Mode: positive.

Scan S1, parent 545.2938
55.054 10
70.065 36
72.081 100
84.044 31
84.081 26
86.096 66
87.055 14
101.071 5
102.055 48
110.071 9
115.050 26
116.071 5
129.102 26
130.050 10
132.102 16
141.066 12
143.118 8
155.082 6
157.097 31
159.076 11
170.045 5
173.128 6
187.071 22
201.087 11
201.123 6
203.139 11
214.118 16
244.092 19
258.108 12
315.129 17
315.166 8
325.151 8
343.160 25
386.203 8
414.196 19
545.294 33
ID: Likely formula C23H40N6O9 ([M+H]+, ion C23H41N6O9+). (p = 0.71). tR 3.6 min.
Peak formulas, by exact mass: 545.294 = precursor; 414.196 = C17H28N5O7+; 386.203 = C16H28N5O6+; 343.160 = C14H23N4O6+; 325.151 = C14H21N4O5+; 315.166 = C13H23N4O5+; 315.129 = C12H19N4O6+; 258.108 = C10H16N3O5+; 244.092 = C9H14N3O5+; 214.118 = C9H16N3O3+; 203.139 = C9H19N2O3+; 201.123 = C9H17N2O3+; 201.087 = C8H13N2O4+; 187.071 = C7H11N2O4+; 173.128 = C8H17N2O2+; 170.045 = C7H8NO4+; 159.076 = C6H11N2O3+; 157.097 = C7H13N2O2+; 155.082 = C7H11N2O2+; 143.118 = C7H15N2O+; 141.066 = C6H9N2O2+; 132.102 = C6H14NO2+; 130.050 = C5H8NO3+; 129.102 = C6H13N2O+; 116.071 = C5H10NO2+; 115.050 = C4H7N2O2+; 110.071 = C5H8N3+; 102.055 = C4H8NO2+; 101.071 = C4H9N2O+; 87.055 = C3H7N2O+; 86.096 = C5H12N+; 84.081 = C5H10N+; 84.044 = C4H6NO+; 72.081 = C4H10N+; 70.065 = C4H8N+; 55.054 = C4H7+

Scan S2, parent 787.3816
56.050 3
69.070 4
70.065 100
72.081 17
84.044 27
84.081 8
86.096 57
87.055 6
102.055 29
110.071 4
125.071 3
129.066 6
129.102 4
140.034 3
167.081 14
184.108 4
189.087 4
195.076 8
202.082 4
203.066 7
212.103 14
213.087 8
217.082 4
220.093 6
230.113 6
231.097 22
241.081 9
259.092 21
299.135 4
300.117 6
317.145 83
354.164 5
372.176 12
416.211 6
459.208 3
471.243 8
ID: Likely formula C33H54N8O14 ([M+H]+, ion C33H55N8O14+). Class: Carboxylic acids and derivatives. A better scan would help confirm this. (p = 0.86). tR 3.6 min.
Peak formulas, by exact mass: 259.092 = C10H15N2O6+; 241.081 = C10H13N2O5+; 231.097 = C9H15N2O5+; 230.113 = C9H16N3O4+; 217.082 = C8H13N2O5+; 213.087 = C9H13N2O4+; 212.103 = C9H14N3O3+; 203.066 = C7H11N2O5+; 195.076 = C9H11N2O3+; 189.087 = C7H13N2O4+; 167.081 = C8H11N2O2+; 129.066 = C5H9N2O2+; 102.055 = C4H8NO2+; 87.055 = C3H7N2O+; 86.096 = C5H12N+; 84.081 = C5H10N+; 84.044 = C4H6NO+; 72.081 = C4H10N+; 70.065 = C4H8N+

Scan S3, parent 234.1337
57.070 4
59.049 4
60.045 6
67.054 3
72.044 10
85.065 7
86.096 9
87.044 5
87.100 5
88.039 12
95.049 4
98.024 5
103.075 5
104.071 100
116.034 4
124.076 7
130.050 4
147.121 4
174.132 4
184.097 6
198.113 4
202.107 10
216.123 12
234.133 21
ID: [M+H]+ of C10H19NO5; best candidate, uncertain: Methyl pantothenate, COC(=O)CCNC(=O)C(O)C(C)(C)CO. (p = 0.64). tR 3.5 min.
Structure candidates for C10H19NO5 [M+H]+, most likely first: Methyl pantothenate, COC(=O)CCNC(=O)C(O)C(C)(C)CO 0.64; not listed 0.36
Peak formulas, by exact mass: 234.133 = precursor; 216.123 = C10H18NO4+; 202.107 = C9H16NO4+; 184.097 = C9H14NO3+; 130.050 = C5H8NO3+; 124.076 = C7H10NO+; 104.071 = C4H10NO2+; 103.075 = C5H11O2+; 98.024 = C4H4NO2+; 88.039 = C3H6NO2+; 87.044 = C4H7O2+; 86.096 = C5H12N+; 85.065 = C5H9O+; 72.044 = C3H6NO+; 60.045 = C2H6NO+; 57.070 = C4H9+

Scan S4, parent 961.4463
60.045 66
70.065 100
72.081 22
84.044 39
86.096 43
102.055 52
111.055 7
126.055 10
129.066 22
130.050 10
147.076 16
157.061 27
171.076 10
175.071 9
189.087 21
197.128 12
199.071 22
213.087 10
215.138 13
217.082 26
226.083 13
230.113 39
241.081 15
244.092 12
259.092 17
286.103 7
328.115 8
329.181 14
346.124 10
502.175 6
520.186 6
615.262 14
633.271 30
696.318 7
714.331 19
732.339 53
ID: Tentatively CCC(C)C(NC(=O)C(CCC(=O)O)NC(=O)C(CCC(=O)O)NC(=O)C(CO)NC(=O)C(CO)NC(=O)C(N)CO)C(=O)NC(C(=O)N1CCCC1C(=O)NC(CC(N)=O)C(=O)O)C(C)C or a related isomer (C39H64N10O18, [M+H]+). Class: Carboxylic acids and derivatives. (p = 0.52). tR 3.7 min.
Structure candidates for C39H64N10O18 [M+H]+, most likely first: CCC(C)C(NC(=O)C(CCC(=O)O)NC(=O)C(CCC(=O)O)NC(=O)C(CO)NC(=O)C(CO)NC(=O)C(N)CO)C(=O)NC(C(=O)N1CCCC1C(=O)NC(CC(N)=O)C(=O)O)C(C)C 0.12; CC(C)CC(NC(=O)C(CCC(=O)O)NC(=O)C(CCC(=O)O)NC(=O)C(CO)NC(=O)C(CO)NC(=O)C(N)CO)C(=O)NC(C(=O)N1CCCC1C(=O)NC(CC(N)=O)C(=O)O)C(C)C (in silico) 0.03; not listed 0.85
Peak formulas, by exact mass: 346.124 = C13H20N3O8+; 286.103 = C11H16N3O6+; 259.092 = C10H15N2O6+; 244.092 = C9H14N3O5+; 241.081 = C10H13N2O5+; 230.113 = C9H16N3O4+; 217.082 = C8H13N2O5+; 215.138 = C10H19N2O3+; 213.087 = C9H13N2O4+; 199.071 = C8H11N2O4+; 197.128 = C10H17N2O2+; 189.087 = C7H13N2O4+; 175.071 = C6H11N2O4+; 171.076 = C7H11N2O3+; 157.061 = C6H9N2O3+; 147.076 = C5H11N2O3+; 130.050 = C5H8NO3+; 129.066 = C5H9N2O2+; 126.055 = C6H8NO2+; 111.055 = C5H7N2O+; 102.055 = C4H8NO2+; 86.096 = C5H12N+; 84.044 = C4H6NO+; 72.081 = C4H10N+; 70.065 = C4H8N+; 60.045 = C2H6NO+

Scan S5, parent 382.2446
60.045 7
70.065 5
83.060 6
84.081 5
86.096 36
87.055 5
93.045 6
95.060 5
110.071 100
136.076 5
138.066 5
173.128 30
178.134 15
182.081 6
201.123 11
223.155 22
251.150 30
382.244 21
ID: Tentatively CCC(C)C(NC(=O)C(Cc1cnc[nH]1)NC(=O)C(N)CC(C)C)C(=O)O or a related isomer (C18H31N5O4, [M+H]+). (p = 0.52). tR 3.6 min.
Peak formulas, by exact mass: 382.244 = precursor; 251.150 = C12H19N4O2+; 223.155 = C11H19N4O+; 201.123 = C9H17N2O3+; 182.081 = C9H12NO3+; 178.134 = C10H16N3+; 173.128 = C8H17N2O2+; 138.066 = C6H8N3O+; 136.076 = C8H10NO+; 110.071 = C5H8N3+; 95.060 = C5H7N2+; 93.045 = C5H5N2+; 87.055 = C3H7N2O+; 86.096 = C5H12N+; 84.081 = C5H10N+; 83.060 = C4H7N2+; 70.065 = C4H8N+; 60.045 = C2H6NO+

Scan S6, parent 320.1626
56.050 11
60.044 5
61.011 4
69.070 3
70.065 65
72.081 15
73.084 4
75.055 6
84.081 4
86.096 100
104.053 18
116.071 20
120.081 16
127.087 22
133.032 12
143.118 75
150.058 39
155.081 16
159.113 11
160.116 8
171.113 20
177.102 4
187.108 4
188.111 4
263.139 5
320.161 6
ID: Best ion formula, uncertain: C16H22N3O4+. (p = 0.72). tR 3.7 min.
Structure candidates for C16H21N3O4 [M+H]+, most likely first: Pro-Gly-Phe, O=C(CNC(=O)C1CCCN1)NC(Cc1ccccc1)C(=O)O 0.13; Phe-Pro-Gly, NC(Cc1ccccc1)C(=O)N1CCCC1C(=O)NCC(=O)O 0.08; Gly-Pro-Phe, NCC(=O)N1CCCC1C(=O)NC(Cc1ccccc1)C(=O)O 0.06; not listed 0.73
Peak formulas, by exact mass: 320.161 = precursor; 263.139 = C14H19N2O3+; 177.102 = C10H13N2O+; 171.113 = C8H15N2O2+; 159.113 = C7H15N2O2+; 155.081 = C7H11N2O2+; 143.118 = C7H15N2O+; 127.087 = C6H11N2O+; 120.081 = C8H10N+; 116.071 = C5H10NO2+; 86.096 = C5H12N+; 75.055 = C2H7N2O+; 72.081 = C4H10N+; 70.065 = C4H8N+; 60.044 = C2H6NO+; 56.050 = C3H6N+

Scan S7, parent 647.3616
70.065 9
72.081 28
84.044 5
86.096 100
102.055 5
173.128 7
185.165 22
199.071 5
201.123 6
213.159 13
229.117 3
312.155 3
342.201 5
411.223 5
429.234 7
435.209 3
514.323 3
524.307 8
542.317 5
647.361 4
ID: Likely formula C28H50N6O11 ([M+H]+, ion C28H51N6O11+). (p = 0.81). tR 3.6 min.
Peak formulas, by exact mass: 647.361 = precursor; 542.317 = C25H44N5O8+; 342.201 = C16H28N3O5+; 213.159 = C11H21N2O2+; 201.123 = C9H17N2O3+; 199.071 = C8H11N2O4+; 185.165 = C10H21N2O+; 173.128 = C8H17N2O2+; 102.055 = C4H8NO2+; 86.096 = C5H12N+; 84.044 = C4H6NO+; 72.081 = C4H10N+; 70.065 = C4H8N+

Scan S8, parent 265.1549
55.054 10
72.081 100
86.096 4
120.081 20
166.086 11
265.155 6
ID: Likely Valylphenylalanine, CC(C)C(N)C(=O)NC(Cc1ccccc1)C(=O)O or a close isomer (C14H20N2O3, [M+H]+). (p = 0.77). tR 3.6 min.
Structure candidates for C14H20N2O3 [M+H]+, most likely first: Valylphenylalanine, CC(C)C(N)C(=O)NC(Cc1ccccc1)C(=O)O 0.77; not listed 0.23
Peak formulas, by exact mass: 265.155 = precursor; 166.086 = C9H12NO2+; 120.081 = C8H10N+; 86.096 = C5H12N+; 72.081 = C4H10N+; 55.054 = C4H7+

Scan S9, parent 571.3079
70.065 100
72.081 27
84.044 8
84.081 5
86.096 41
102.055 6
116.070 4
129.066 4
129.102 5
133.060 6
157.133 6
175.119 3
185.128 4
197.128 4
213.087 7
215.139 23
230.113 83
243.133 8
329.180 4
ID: Best ion formula, uncertain: C25H43N6O9+. This spectrum alone may not be enough to confirm it. (p = 0.65). tR 3.6 min.
Peak formulas, by exact mass: 329.180 = C13H29O9+; 243.133 = C11H19N2O4+; 230.113 = C9H16N3O4+; 215.139 = C10H19N2O3+; 213.087 = C9H13N2O4+; 197.128 = C10H17N2O2+; 185.128 = C9H17N2O2+; 157.133 = C8H17N2O+; 133.060 = C4H9N2O3+; 129.102 = C6H13N2O+; 129.066 = C5H9N2O2+; 102.055 = C4H8NO2+; 86.096 = C5H12N+; 84.081 = C5H10N+; 84.044 = C4H6NO+; 72.081 = C4H10N+; 70.065 = C4H8N+

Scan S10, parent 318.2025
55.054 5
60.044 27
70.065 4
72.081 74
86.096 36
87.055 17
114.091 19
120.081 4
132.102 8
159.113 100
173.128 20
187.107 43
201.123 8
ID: Tentatively Ser-Val-Leu, CC(C)CC(NC(=O)C(NC(=O)C(N)CO)C(C)C)C(=O)O or a related isomer (C14H27N3O5, [M+H]+). (p = 0.52). tR 3.6 min.
Structure candidates for C14H27N3O5 [M+H]+, most likely first: Ser-Val-Ile, CCC(C)C(NC(=O)C(NC(=O)C(N)CO)C(C)C)C(=O)O 0.20; Ser-Val-Leu, CC(C)CC(NC(=O)C(NC(=O)C(N)CO)C(C)C)C(=O)O 0.15; Ser-Leu-Val, CC(C)CC(NC(=O)C(N)CO)C(=O)NC(C(=O)O)C(C)C 0.07; not listed 0.58
Peak formulas, by exact mass: 201.123 = C9H17N2O3+; 187.107 = C8H15N2O3+; 173.128 = C8H17N2O2+; 159.113 = C7H15N2O2+; 132.102 = C6H14NO2+; 114.091 = C6H12NO+; 87.055 = C3H7N2O+; 86.096 = C5H12N+; 72.081 = C4H10N+; 60.044 = C2H6NO+; 55.054 = C4H7+

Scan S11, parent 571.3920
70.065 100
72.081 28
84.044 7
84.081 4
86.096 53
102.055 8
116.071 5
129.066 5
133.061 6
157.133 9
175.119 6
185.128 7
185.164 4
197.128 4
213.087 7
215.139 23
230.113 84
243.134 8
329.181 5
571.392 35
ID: Best ion formula, uncertain: C30H55N2O8+. This spectrum alone may not be enough to confirm it. (p = 0.68). tR 3.6 min.
Peak formulas, by exact mass: 571.392 = precursor; 243.134 = C11H19N2O4+; 215.139 = C10H19N2O3+; 213.087 = C9H13N2O4+; 185.128 = C9H17N2O2+; 157.133 = C8H17N2O+; 133.061 = C4H9N2O3+; 129.066 = C5H9N2O2+; 116.071 = C5H10NO2+; 102.055 = C4H8NO2+; 86.096 = C5H12N+; 84.044 = C4H6NO+; 72.081 = C4H10N+; 70.065 = C4H8N+

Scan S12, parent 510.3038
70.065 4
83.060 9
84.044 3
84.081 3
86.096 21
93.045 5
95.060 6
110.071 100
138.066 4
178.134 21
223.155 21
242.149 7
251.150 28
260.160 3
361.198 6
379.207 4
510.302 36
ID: Likely formula C23H39N7O6 ([M+H]+, ion C23H40N7O6+). (p = 0.75). tR 3.7 min.
Peak formulas, by exact mass: 510.302 = precursor; 361.198 = C17H25N6O3+; 251.150 = C12H19N4O2+; 242.149 = C11H20N3O3+; 223.155 = C11H19N4O+; 178.134 = C10H16N3+; 138.066 = C6H8N3O+; 110.071 = C5H8N3+; 95.060 = C5H7N2+; 93.045 = C5H5N2+; 86.096 = C5H12N+; 83.060 = C4H7N2+; 70.065 = C4H8N+

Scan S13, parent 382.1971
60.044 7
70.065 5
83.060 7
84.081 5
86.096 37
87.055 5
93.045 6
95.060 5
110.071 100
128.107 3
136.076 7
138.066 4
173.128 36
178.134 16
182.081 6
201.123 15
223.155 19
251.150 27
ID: Likely formula C18H27N3O6 ([M+H]+, ion C18H28N3O6+). (p = 1.00). tR 3.6 min.
Structure candidates for C18H27N3O6 [M+H]+, most likely first: Ser-Ile-Tyr, CCC(C)C(NC(=O)C(N)CO)C(=O)NC(Cc1ccc(O)cc1)C(=O)O 0.06; Ser-Leu-Tyr, CC(C)CC(NC(=O)C(N)CO)C(=O)NC(Cc1ccc(O)cc1)C(=O)O 0.06; not listed 0.88
Peak formulas, by exact mass: 201.123 = C9H17N2O3+; 182.081 = C9H12NO3+; 178.134 = C10H16N3+; 173.128 = C8H17N2O2+; 138.066 = C6H8N3O+; 136.076 = C8H10NO+; 110.071 = C5H8N3+; 95.060 = C5H7N2+; 93.045 = C5H5N2+; 87.055 = C3H7N2O+; 86.096 = C5H12N+; 84.081 = C5H10N+; 83.060 = C4H7N2+; 70.065 = C4H8N+; 60.044 = C2H6NO+

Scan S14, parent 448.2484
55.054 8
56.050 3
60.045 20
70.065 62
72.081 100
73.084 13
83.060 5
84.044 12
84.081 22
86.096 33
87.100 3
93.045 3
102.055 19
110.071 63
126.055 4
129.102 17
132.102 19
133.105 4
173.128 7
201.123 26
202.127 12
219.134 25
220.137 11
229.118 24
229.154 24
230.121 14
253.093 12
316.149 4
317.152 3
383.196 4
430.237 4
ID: By mass alone: 132.102 C6H14NO2+, 129.102 C6H13N2O+, 110.071 C5H8N3+, 102.055 C4H8NO2+, 86.096 C5H12N+, 84.081 C5H10N+, 84.044 C4H6NO+, 72.081 C4H10N+, 70.065 C4H8N+, 60.045 C2H6NO+, 55.054 C4H7+. tR 3.5 min.

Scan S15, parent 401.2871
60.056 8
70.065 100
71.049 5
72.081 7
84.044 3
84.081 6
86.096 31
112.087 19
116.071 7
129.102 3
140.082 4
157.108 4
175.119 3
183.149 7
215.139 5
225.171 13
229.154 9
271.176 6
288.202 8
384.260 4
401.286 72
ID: Tentatively Arg-Ile-Ile, CCC(C)C(NC(=O)C(NC(=O)C(N)CCCN=C(N)N)C(C)CC)C(=O)O or a related isomer (C18H36N6O4, [M+H]+). (p = 0.52). tR 3.5 min.
Structure candidates for C18H36N6O4 [M+H]+, most likely first: Arg-Ile-Ile, CCC(C)C(NC(=O)C(NC(=O)C(N)CCCN=C(N)N)C(C)CC)C(=O)O 0.10; Arg-Leu-Leu, CC(C)CC(NC(=O)C(CC(C)C)NC(=O)C(N)CCCN=C(N)N)C(=O)O 0.05; Arg-Leu-Ile, CCC(C)C(NC(=O)C(CC(C)C)NC(=O)C(N)CCCN=C(N)N)C(=O)O 0.04; not listed 0.81
Peak formulas, by exact mass: 401.286 = precursor; 288.202 = C12H26N5O3+; 271.176 = C12H23N4O3+; 229.154 = C11H21N2O3+; 225.171 = C11H21N4O+; 215.139 = C10H19N2O3+; 183.149 = C10H19N2O+; 157.108 = C6H13N4O+; 140.082 = C6H10N3O+; 116.071 = C5H10NO2+; 112.087 = C5H10N3+; 86.096 = C5H12N+; 84.081 = C5H10N+; 72.081 = C4H10N+; 71.049 = C4H7O+; 70.065 = C4H8N+

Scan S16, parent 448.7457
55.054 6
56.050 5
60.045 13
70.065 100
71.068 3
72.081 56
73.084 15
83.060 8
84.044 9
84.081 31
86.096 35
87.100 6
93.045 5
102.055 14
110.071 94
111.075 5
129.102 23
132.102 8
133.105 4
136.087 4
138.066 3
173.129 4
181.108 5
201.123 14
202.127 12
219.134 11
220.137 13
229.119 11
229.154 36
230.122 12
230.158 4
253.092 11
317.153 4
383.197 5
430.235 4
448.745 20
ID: By mass alone: 132.102 C6H14NO2+, 129.102 C6H13N2O+, 110.071 C5H8N3+, 102.055 C4H8NO2+, 86.096 C5H12N+, 84.081 C5H10N+, 84.044 C4H6NO+, 83.060 C4H7N2+, 72.081 C4H10N+, 70.065 C4H8N+, 60.045 C2H6NO+, 55.054 C4H7+. tR 3.5 min.

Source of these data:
Sample origin: Mus musculus
MS platform: Q Exactive
Project: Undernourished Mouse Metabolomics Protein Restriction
